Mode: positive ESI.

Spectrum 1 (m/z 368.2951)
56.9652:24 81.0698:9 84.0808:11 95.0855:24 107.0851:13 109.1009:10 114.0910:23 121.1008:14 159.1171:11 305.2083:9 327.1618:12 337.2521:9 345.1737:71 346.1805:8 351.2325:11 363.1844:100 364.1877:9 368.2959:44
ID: Small ions: 159.1171 C12H15+, 121.1008 C9H13+, 114.0910 C6H12NO+, 109.1009 C8H13+, 107.0851 C8H11+, 95.0855 C7H11+, 84.0808 C5H10N+, 81.0698 C6H9+. No confident formula. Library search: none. Eluted at 4.7 min.

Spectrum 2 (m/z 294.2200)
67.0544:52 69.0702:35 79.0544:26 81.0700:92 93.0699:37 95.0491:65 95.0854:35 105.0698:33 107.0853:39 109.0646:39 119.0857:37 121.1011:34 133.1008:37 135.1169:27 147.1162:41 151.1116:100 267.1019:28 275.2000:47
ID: Small ions: 147.1162 C11H15+, 135.1169 C10H15+, 133.1008 C10H13+, 121.1011 C9H13+, 119.0857 C9H11+, 107.0853 C8H11+, 105.0698 C8H9+, 95.0854 C7H11+, 93.0699 C7H9+, 81.0700 C6H9+, 79.0544 C6H7+, 69.0702 C5H9+, 67.0544 C5H7+. No confident formula. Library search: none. Eluted at 3.5 min.

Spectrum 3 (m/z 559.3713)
160.1964:4 161.9600:3 514.3499:12[C29H49NNaO5+ (CH3NO lost)] 542.3374:4 559.3733:100[C30H52N2NaO6+ precursor]
ID: Likely Lys-CA, CC(CCC(=O)NC(CCCCN)C(=O)O)C1CCC2C3C(O)CC4CC(O)CCC4(C)C3CC(O)C12C or a close isomer (C30H52N2O6, [M+Na]+). Eluted at 4.1 min.
Ranked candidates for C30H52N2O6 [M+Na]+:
Lys-CA, CC(CCC(=O)NC(CCCCN)C(=O)O)C1CCC2C3C(O)CC4CC(O)CCC4(C)C3CC(O)C12C 0.43
CC12CCC(O)CC1CC(O)C1C2CCC2(C)C(C(CO)CCC(=O)NC(CCCCN)C(=O)O)CCC12 (in silico) 0.03
CC(CCCC(=O)NC(CCCN)C(=O)O)C1CCC2C3C(O)CC4CC(O)CCC4(C)C3CC(O)C12C (in silico) 0.03
something else 0.51

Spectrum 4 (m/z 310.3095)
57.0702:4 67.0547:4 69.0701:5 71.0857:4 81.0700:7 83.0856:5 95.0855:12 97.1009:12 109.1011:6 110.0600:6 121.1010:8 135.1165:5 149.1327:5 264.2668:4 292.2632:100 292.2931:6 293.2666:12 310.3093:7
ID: Small ions: 110.0600 C6H8NO+, 109.1011 C8H13+, 97.1009 C7H13+, 95.0855 C7H11+, 83.0856 C6H11+, 81.0700 C6H9+, 69.0701 C5H9+. No confident formula. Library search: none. Eluted at 7.0 min.

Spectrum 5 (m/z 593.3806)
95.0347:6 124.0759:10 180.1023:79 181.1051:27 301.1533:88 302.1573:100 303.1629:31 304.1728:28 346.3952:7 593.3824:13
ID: Small ions: 124.0759 C7H10NO+, 95.0347 C3H3N4+. No confident formula. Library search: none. Eluted at 6.7 min.

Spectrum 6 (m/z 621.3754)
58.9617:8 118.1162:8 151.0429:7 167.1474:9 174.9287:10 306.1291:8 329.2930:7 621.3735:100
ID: Ion formula C36H54NaO7+; adduct and structure open. Another ion of the same compound would help confirm this. Eluted at 6.5 min.

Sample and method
Organism: Mus musculus
Instrument: Q Exactive
Sample metadata: strain: C57BL/6N; treatment: BBS (control); latitude and longitude as deposited: 42.06 N, 87.67 W; sleep: sleep deprivation; method: C18 reverse phase, positive mode, Q Exactive; time: post stress; material: stool; extract: methanol-water (1:1)
Study: ONR Primary - Stool
Accession: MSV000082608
